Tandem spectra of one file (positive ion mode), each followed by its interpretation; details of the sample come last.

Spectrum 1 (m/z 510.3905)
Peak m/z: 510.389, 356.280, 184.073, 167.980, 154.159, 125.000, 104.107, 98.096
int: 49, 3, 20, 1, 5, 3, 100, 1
Likely the lipid LPC O-18:0 (C26H56NO6P, [M+H]+). Eluted at 9.9 min.
Peak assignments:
104.107 C5H14NO+
154.159 C10H20N+
184.073 C5H15NO4P+
510.389 precursor

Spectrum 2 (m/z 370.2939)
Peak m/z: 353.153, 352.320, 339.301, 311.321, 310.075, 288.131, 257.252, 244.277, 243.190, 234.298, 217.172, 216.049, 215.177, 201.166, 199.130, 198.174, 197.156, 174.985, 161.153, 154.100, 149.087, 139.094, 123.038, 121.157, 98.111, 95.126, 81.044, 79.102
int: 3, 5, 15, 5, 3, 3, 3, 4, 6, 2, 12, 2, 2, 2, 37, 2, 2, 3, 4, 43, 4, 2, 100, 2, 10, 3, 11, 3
Best ion formula, uncertain: C21H40NO4+. This scan alone may not settle the call. Some main peaks are unassigned, so the spectrum may be mixed. Eluted at 8.6 min.

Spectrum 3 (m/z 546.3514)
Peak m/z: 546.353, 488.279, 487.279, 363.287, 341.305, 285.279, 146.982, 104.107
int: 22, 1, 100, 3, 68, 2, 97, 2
Likely the lipid LPC 18:0 (C26H54NO7P, [M+Na]+). Eluted at 8.6 min.
Peak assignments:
146.982 C2H5NaO4P+
341.305 C21H41O3+
487.279 C23H45NaO7P+ (C3H9N lost)
546.353 precursor

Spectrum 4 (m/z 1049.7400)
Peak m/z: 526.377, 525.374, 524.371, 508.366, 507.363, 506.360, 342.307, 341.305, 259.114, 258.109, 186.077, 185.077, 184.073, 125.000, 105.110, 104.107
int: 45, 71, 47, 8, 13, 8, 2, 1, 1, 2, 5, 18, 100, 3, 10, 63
Best ion formula, uncertain: C52H109N2O14P2+. The selected precursor is its M+2 isotope peak. Eluted at 9.0 min.

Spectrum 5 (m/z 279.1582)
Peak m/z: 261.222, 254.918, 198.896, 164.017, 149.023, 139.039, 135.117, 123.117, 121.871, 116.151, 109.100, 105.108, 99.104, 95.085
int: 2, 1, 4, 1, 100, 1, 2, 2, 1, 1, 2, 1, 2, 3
[M+H]+ of C16H22O4; a weak lead is Dibutyl phthalate, CCCCOC(=O)c1ccccc1C(=O)OCCCC or something close to it. Class: Benzene and substituted derivatives. Eluted at 9.4 min.
Peak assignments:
149.023 C8H5O3+ (C8H18O lost)
Structure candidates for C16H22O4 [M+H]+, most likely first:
0.51 Dibutyl phthalate, CCCCOC(=O)c1ccccc1C(=O)OCCCC
0.07 Diisobutyl phthalate, CC(C)COC(=O)c1ccccc1C(=O)OCC(C)C
0.05 MEHP, CCCCC(CC)COC(=O)c1ccccc1C(=O)O
0.37 other

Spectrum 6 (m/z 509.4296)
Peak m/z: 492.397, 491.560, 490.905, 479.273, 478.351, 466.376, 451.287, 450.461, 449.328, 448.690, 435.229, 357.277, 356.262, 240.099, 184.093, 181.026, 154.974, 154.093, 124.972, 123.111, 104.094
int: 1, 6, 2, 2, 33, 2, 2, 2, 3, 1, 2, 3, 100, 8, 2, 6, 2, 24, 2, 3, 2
Best ion formula, uncertain: C30H57N2O4+. This scan alone may not settle the call. Eluted at 9.6 min.

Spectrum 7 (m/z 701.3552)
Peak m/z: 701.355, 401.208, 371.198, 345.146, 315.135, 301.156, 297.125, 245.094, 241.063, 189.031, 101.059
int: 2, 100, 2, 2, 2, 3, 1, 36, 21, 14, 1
Best ion formula, uncertain: C35H59O10P2+. Eluted at 8.4 min.
Peak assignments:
189.031 C7H10O4P+
241.063 C11H14O4P+
245.094 C11H18O4P+
401.208 C20H34O6P+
701.355 precursor

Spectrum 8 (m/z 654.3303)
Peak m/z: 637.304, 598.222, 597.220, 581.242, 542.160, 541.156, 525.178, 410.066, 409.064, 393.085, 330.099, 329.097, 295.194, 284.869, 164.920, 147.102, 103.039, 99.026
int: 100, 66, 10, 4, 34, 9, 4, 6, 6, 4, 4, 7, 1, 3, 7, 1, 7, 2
Best ion formula, uncertain: C33H54NO8P2+. The call may need more than this one scan. Eluted at 9.5 min.
Peak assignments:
103.039 C4H7O3+
329.097 C25H13O+
393.085 C15H23O8P2+
637.304 C33H51O8P2+ (NH3 lost)
Structure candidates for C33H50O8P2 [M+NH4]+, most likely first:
0.25 CC(C)(C)c1ccc(OP2(=O)OCC3(CO2)COP(=O)(Oc2ccc(C(C)(C)C)cc2C(C)(C)C)OC3)c(C(C)(C)C)c1
0.75 other

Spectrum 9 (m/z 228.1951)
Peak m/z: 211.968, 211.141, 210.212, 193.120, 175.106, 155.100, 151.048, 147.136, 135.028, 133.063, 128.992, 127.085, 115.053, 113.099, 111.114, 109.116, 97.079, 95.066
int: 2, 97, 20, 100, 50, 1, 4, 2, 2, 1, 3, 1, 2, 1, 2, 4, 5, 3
Best ion formula, uncertain: C13H26NO2+. This scan alone may not settle the call. Some main peaks are unassigned, so the spectrum may be mixed. Eluted at 10.2 min.

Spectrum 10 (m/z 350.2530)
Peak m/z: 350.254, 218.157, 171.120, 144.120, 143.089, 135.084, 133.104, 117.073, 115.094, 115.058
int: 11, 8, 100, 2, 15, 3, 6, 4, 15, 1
Formula candidates: C18H40NOS2+ 0.19. Eluted at 8.9 min.

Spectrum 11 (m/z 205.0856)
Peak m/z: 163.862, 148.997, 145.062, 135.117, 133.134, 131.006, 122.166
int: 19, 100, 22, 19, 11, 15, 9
Best ion formula, uncertain: C12H13O3+. This scan alone may not settle the call. Some main peaks are unassigned, so the spectrum may be mixed. Eluted at 9.8 min.

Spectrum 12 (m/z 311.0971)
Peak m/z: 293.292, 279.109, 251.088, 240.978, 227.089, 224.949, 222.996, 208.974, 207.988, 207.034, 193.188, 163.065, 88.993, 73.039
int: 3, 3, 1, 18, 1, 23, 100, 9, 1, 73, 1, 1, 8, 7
Likely siloxane background ion. This scan alone may not settle the call. Eluted at 8.2 min.

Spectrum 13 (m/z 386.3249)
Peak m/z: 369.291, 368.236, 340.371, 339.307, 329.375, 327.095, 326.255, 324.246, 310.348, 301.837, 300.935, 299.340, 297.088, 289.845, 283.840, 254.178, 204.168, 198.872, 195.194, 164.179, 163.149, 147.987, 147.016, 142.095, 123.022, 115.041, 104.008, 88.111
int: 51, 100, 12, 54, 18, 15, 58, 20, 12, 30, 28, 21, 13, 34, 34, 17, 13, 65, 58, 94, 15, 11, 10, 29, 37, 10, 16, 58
Best ion formula, uncertain: C22H44NO4+. Some main peaks are unassigned, so the spectrum may be mixed. Eluted at 9.8 min.

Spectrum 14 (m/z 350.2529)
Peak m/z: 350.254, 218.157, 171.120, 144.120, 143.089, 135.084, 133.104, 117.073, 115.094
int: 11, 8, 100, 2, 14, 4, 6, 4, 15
Formula candidates: C18H40NOS2+ 0.14. Eluted at 8.4 min.

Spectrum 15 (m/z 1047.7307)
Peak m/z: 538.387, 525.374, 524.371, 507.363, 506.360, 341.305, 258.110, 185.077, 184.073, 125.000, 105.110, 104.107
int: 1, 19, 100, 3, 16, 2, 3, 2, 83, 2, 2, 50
Composition C52H109N2O14P2+; not identified further. Class: Glycerophospholipids. Eluted at 8.9 min.
Peak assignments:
104.107 C5H14NO+
184.073 C5H15NO4P+

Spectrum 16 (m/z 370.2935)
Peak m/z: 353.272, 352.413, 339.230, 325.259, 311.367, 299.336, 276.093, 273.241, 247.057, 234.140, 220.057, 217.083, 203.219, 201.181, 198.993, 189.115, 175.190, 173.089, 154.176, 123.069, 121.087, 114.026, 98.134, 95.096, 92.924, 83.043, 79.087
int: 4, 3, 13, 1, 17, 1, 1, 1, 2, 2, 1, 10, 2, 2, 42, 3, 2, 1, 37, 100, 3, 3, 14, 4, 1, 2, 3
Best ion formula, uncertain: C21H40NO4+. This scan alone may not settle the call. Eluted at 9.1 min.

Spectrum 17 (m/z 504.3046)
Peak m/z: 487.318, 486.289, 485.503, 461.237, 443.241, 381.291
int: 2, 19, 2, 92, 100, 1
Best ion formula, uncertain: C23H48NNaO7P+. This scan alone may not settle the call. Eluted at 9.3 min.

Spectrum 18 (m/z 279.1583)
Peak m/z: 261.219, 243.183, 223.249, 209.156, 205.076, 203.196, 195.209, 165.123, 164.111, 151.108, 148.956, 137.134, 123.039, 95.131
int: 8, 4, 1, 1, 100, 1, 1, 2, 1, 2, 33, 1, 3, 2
Composition C16H23O4+; not identified further. This scan alone may not settle the call. Some main peaks are unassigned, so the spectrum may be mixed. Eluted at 8.5 min.

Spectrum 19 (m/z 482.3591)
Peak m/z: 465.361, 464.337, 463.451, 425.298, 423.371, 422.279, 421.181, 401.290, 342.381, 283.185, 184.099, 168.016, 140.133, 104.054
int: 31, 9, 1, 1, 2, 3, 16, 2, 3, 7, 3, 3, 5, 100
Composition C24H53NO6P+; not identified further. This scan alone may not settle the call. Some main peaks are unassigned, so the spectrum may be mixed. Eluted at 8.3 min.

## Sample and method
Organism or sample type: Homo sapiens
Mass spectrometer: LTQ Velos ETD
This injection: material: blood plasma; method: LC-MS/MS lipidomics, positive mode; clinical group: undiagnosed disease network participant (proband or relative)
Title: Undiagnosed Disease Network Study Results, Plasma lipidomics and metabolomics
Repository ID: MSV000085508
